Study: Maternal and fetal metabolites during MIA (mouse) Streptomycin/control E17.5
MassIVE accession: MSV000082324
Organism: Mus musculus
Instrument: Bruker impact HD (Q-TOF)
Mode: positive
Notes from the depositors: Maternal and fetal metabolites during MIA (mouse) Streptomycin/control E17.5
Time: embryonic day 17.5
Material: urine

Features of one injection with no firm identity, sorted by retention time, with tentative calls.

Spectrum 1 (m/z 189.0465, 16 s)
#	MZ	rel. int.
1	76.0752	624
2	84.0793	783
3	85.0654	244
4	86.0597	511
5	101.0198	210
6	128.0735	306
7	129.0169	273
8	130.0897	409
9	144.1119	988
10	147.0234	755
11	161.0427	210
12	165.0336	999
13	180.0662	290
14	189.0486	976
Unassigned.

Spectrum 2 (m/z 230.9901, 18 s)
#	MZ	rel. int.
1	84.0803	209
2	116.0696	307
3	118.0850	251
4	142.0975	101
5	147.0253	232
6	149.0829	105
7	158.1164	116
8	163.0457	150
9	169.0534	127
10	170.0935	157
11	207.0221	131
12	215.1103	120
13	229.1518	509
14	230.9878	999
Unassigned.

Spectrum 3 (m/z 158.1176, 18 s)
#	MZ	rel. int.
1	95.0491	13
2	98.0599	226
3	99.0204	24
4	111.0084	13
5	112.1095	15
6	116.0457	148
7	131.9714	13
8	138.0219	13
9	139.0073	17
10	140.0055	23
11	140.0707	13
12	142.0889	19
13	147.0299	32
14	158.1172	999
Likely formula C8H15NO2 ([M+H]+, ion C8H16NO2+).
